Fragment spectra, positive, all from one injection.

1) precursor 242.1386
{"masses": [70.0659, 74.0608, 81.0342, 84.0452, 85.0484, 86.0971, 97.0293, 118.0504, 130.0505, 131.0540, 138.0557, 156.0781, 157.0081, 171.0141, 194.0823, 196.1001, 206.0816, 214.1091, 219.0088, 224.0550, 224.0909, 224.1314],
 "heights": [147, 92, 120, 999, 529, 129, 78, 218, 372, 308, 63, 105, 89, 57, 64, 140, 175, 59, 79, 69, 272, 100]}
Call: Ion formula probably C12H20NO4+. RT 3.8 min.
Annotated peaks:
  214.1091 C10H16NO4+ loss of C2H4
  194.0823 C10H12NO3+ loss of C2H8O
  138.0557 C7H8NO2+ loss of C5H12O2
  130.0505 C5H8NO3+ loss of C7H12O
  118.0504 C4H8NO3+ loss of C8H12O
  97.0293 C5H5O2+ loss of C7H15NO2
  86.0971 C5H12N+ loss of C7H8O4
  84.0452 C4H6NO+ loss of C8H14O3
  81.0342 C5H5O+ loss of C7H15NO3
  74.0608 C3H8NO+ loss of C9H12O3
  70.0659 C4H8N+ loss of C8H12O4

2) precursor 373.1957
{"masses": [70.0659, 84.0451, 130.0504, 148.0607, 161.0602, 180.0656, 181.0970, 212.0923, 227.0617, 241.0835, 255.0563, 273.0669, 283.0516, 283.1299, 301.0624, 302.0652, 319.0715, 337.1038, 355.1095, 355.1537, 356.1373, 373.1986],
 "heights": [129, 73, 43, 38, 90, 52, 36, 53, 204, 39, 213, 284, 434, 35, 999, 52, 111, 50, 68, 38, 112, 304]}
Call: Low-mass fragments fit 84.0451 C4H6NO+, 70.0659 C4H8N+. Formula: undetermined. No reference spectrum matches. RT 3.9 min.

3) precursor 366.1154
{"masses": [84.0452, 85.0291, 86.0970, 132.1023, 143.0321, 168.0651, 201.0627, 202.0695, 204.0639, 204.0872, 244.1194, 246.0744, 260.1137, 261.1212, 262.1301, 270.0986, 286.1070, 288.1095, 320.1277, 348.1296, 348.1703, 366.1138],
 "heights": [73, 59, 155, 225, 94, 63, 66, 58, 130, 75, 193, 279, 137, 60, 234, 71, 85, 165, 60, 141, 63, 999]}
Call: Mass differences fit C6H10O5 to 204.0639. Low-mass fragments fit 132.1023 C6H14NO2+, 86.0970 C5H12N+, 85.0291 C4H5O2+, 84.0452 C4H6NO+. Commonly read as 86.0970 (leucine or isoleucine immonium), 84.0452 (glutamate or glutamine fragment), though other structures fit. Candidate ion formulas, none certain: C15H21NNaO8+ (80% of fragment height). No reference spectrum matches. RT 4.0 min.

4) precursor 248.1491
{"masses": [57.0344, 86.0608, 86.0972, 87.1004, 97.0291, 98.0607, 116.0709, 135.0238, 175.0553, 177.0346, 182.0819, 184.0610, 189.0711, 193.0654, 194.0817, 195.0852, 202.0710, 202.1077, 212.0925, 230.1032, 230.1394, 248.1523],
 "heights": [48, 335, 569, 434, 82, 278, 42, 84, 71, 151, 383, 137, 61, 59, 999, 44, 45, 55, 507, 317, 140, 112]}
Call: Ion formula probably C11H22NO5+. Much of the strong signal is not assigned to this ion. RT 3.8 min.

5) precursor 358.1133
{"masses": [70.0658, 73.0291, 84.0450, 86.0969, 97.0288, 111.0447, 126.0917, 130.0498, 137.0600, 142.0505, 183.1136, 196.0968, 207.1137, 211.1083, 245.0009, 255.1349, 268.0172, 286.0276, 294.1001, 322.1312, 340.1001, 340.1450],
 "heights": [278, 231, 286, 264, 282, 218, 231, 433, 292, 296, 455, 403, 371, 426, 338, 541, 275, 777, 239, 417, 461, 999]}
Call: Ion formula probably C15H20NO9+. The call may need more than this one scan. RT 3.9 min.

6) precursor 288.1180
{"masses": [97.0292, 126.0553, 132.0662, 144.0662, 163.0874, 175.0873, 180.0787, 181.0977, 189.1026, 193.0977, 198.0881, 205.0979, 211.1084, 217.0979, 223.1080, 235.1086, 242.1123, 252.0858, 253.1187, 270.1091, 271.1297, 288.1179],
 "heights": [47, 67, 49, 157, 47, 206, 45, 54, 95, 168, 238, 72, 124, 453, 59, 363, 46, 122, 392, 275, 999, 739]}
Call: Mass differences fit H2O to 270.1091. Low-mass fragments fit 144.0662 C6H10NO3+, 126.0553 C6H8NO2+. Formula: undetermined. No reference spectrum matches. RT 3.9 min.

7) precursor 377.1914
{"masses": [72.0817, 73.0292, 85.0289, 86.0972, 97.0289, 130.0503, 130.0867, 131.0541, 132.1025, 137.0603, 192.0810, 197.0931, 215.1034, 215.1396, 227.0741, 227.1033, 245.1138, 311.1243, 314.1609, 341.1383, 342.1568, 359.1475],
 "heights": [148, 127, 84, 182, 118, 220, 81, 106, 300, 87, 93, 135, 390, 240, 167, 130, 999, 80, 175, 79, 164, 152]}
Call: Ion formula probably C16H29N2O8+. RT 3.9 min.
Annotated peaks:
  342.1568 C16H24NO7+ loss of H2O + NH3
  314.1609 C15H24NO6+ loss of CH5NO2
  311.1243 C14H19N2O6+ loss of C2H10O2
  245.1138 C10H17N2O5+ loss of C6H12O3
  227.1033 C10H15N2O4+ loss of C6H14O4
  215.1396 C10H19N2O3+ loss of C6H10O5
  215.1034 C9H15N2O4+ loss of C7H14O4
  197.0931 C9H13N2O3+ loss of C7H16O5
  192.0810 C14H10N+ loss of C2H19NO8
  137.0603 C8H9O2+
  132.1025 C6H14NO2+
  130.0867 C6H12NO2+
  130.0503 C5H8NO3+
  97.0289 C5H5O2+
  86.0972 C5H12N+
  85.0289 C4H5O2+
  73.0292 C3H5O2+
  72.0817 C4H10N+

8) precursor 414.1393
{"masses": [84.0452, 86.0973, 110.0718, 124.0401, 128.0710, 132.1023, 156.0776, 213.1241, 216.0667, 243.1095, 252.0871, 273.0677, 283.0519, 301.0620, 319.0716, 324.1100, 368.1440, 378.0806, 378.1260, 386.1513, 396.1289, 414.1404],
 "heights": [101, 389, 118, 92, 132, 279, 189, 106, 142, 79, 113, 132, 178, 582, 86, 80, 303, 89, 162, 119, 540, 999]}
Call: Candidate ion formulas, none certain: C18H23F2N3O4P+ (74% of fragment height). If right, neutral C18H22F2N3O4P, [M+H]+. Under C18H23F2N3O4P+: peaks explained: 396.1289 C18H21F2N3O3P+, 110.0718 C5H8N3+, 86.0973 C5H12N+, 84.0452 C4H6NO+. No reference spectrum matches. RT 3.9 min.

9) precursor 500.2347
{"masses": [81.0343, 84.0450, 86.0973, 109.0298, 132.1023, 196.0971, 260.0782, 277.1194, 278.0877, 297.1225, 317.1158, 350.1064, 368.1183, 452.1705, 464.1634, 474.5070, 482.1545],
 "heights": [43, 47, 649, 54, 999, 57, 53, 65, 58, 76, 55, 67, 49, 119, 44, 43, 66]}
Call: Low-mass fragments fit 132.1023 C6H14NO2+, 86.0973 C5H12N+. Commonly read as 86.0973 (leucine or isoleucine immonium), though other structures fit. Formula: undetermined. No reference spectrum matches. RT 3.9 min.

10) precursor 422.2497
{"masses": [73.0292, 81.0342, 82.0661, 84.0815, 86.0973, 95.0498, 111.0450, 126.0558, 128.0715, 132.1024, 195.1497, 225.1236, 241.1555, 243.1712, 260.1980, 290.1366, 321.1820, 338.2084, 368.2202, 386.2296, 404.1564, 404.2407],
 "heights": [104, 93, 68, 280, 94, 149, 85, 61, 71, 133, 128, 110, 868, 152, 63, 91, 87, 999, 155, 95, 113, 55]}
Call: C18H36N3O8+; most likely C18H35N3O8 as [M+H]+. No structure assigned. Likely class: Carboxylic acids and derivatives. RT 3.9 min.
Annotated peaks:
  404.2407 C18H34N3O7+ loss of H2O
  386.2296 C18H32N3O6+ loss of 2 H2O
  368.2202 C18H30N3O5+ loss of 3 H2O
  338.2084 C17H28N3O4+ loss of CH8O4
  321.1820 C17H25N2O4+ loss of CH11NO4
  290.1366 C11H20N3O6+ loss of C7H16O2
  260.1980 C12H26N3O3+ loss of C6H10O5
  243.1712 C12H23N2O3+ loss of C6H13NO5
  241.1555 C12H21N2O3+ loss of C6H15NO5
  225.1236 C11H17N2O3+ loss of C7H19NO5
  195.1497 C11H19N2O+
  132.1024 C6H14NO2+
  128.0715 C6H10NO2+
  126.0558 C6H8NO2+
  111.0450 C6H7O2+
  95.0498 C6H7O+
  86.0973 C5H12N+
  84.0815 C5H10N+
  82.0661 C5H8N+
  81.0342 C5H5O+
  73.0292 C3H5O2+

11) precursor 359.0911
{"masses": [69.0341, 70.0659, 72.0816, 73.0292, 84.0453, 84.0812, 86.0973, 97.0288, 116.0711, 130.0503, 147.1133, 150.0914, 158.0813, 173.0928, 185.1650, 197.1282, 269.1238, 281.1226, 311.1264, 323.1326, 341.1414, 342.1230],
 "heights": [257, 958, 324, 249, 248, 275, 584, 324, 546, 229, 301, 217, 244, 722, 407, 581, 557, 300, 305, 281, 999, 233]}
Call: Low-mass fragments fit 173.0928 C7H13N2O3+, 147.1133 C6H15N2O2+, 130.0503 C5H8NO3+, 116.0711 C5H10NO2+, 97.0288 C5H5O2+, 86.0973 C5H12N+, 84.0812 C5H10N+, 84.0453 C4H6NO+, 73.0292 C3H5O2+, 72.0816 C4H10N+, 70.0659 C4H8N+, 69.0341 C4H5O+. Commonly read as 86.0973 (leucine or isoleucine immonium), 84.0812 (lysine or pipecolate immonium), 84.0453 (glutamate or glutamine fragment), though other structures fit. Formula: undetermined. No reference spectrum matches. RT 4.0 min.

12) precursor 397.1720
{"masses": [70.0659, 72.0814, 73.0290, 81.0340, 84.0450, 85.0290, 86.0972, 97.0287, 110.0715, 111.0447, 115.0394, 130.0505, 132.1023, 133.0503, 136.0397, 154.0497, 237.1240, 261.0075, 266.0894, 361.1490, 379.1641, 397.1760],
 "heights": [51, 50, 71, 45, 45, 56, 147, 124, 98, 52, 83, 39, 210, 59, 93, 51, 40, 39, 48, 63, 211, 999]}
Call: Mass differences fit H2O to 379.1641. Low-mass fragments fit 133.0503 C5H9O4+, 132.1023 C6H14NO2+, 130.0505 C5H8NO3+, 115.0394 C5H7O3+, 111.0447 C6H7O2+, 110.0715 C5H8N3+, 97.0287 C5H5O2+, 86.0972 C5H12N+, 85.0290 C4H5O2+, 84.0450 C4H6NO+, 81.0340 C5H5O+, 73.0290 C3H5O2+, 72.0814 C4H10N+, 70.0659 C4H8N+. Commonly read as 110.0715 (histidine immonium), 86.0972 (leucine or isoleucine immonium), 84.0450 (glutamate or glutamine fragment), though other structures fit. Candidate ion formulas, none certain: C17H25N4O7+ (91% of fragment height). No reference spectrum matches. RT 3.8 min.

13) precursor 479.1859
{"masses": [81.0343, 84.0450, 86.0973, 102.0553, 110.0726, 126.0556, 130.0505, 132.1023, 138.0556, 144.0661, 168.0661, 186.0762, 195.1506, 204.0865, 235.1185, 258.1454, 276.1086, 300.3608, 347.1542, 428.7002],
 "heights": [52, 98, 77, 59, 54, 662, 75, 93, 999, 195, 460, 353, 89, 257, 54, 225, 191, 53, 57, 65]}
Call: Likely (NAG)(NAM)-None, CC(=O)NC1C(OC2C(CO)OC(O)C(NC(C)=O)C2OC(C)C(=O)O)OC(CO)C(O)C1O or a close isomer (C19H32N2O13, [M+H-H2O]+). Likely class: Organooxygen compounds. RT 4.0 min.
Possible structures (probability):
  (NAG)(NAM)-None, CC(=O)NC1C(OC2C(CO)OC(O)C(NC(C)=O)C2OC(C)C(=O)O)OC(CO)C(O)C1O as [M+H-H2O]+ 23%
  (NAG)(anNAM)-None, CC(=O)NC1C(OC2C3COC(O3)C(NC(C)=O)C2OC(C)C(=O)O)OC(CO)C(O)C1O as [M+H]+ 7%
  beta-MurNAc-(1->4)-GlcpNAc, CC(=O)NC1C(O)OC(CO)C(OC2OC(CO)C(O)C(OC(C)C(=O)O)C2NC(C)=O)C1O as [M+H-H2O]+ 7%
  CC(=O)NC1C(OC(=O)C(C)OC2C(O)C(CO)OC(O)C2NC(C)=O)OC(CO)C(O)C1O as [M+H-H2O]+ 3%
  none of these 60%
Annotated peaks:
  276.1086 C11H18NO7+
  235.1185 C10H19O6+
  195.1506 C11H19N2O+
  186.0762 C8H12NO4+
  168.0661 C8H10NO3+
  144.0661 C6H10NO3+
  138.0556 C7H8NO2+
  132.1023 C6H14NO2+
  130.0505 C5H8NO3+
  126.0556 C6H8NO2+
  102.0553 C4H8NO2+
  86.0973 C5H12N+
  84.0450 C4H6NO+
  81.0343 C5H5O+

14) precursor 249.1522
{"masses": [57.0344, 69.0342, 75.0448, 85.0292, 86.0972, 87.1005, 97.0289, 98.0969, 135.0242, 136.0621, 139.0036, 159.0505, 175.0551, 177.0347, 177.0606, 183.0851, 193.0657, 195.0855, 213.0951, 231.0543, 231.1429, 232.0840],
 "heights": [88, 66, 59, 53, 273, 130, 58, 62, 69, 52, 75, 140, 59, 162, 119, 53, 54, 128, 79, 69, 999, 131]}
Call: Mass differences fit H2O to 231.1429. Low-mass fragments fit 75.0448 C3H7O2+, 57.0344 C3H5O+. Formula: undetermined. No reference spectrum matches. RT 4.0 min.

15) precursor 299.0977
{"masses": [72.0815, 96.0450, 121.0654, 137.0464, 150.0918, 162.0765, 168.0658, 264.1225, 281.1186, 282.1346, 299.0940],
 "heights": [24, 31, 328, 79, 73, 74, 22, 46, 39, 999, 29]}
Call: Low-mass fragments fit 137.0464 C5H5N4O+. Formula: undetermined. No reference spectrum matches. RT 4.0 min.

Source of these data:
Source given for the study: cereal vinegar sediment (food)
Instrument: Q Exactive HF-X
Extract: 80% methanol
Method: positive mode, HSS T3, Q Exactive HF-X
Material: cereal vinegar sediment
Title: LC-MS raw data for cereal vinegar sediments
Keywords: cereal vinegar sediment, LC-MS
Accession: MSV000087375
